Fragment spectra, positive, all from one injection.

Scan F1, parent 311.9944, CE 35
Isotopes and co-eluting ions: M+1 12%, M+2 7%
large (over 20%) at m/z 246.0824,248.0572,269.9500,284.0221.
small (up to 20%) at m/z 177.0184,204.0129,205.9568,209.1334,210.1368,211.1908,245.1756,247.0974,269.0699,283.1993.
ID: Likely inorganic or metal-containing ion. A better scan would help confirm this. tR 167 s.

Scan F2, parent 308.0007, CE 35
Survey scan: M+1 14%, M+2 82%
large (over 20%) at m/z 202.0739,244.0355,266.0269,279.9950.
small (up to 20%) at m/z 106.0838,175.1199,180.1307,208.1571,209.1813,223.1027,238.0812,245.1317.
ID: Likely inorganic or metal-containing ion. A better scan would help confirm this. tR 168 s.

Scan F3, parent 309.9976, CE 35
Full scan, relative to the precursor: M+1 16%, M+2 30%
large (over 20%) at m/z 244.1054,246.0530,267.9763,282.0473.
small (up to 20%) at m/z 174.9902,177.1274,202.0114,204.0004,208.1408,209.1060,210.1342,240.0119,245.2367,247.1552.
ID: Likely inorganic or metal-containing ion. A better scan would help confirm this. tR 168 s.

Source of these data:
Study organism: Brassica oleracea var. capitata
MS platform: LTQ-FT (Thermo Fisher Scientific)
This injection: tissue: leaf; cultivar: Satsukiou; organism: Brassica oleracea var. capitata
Data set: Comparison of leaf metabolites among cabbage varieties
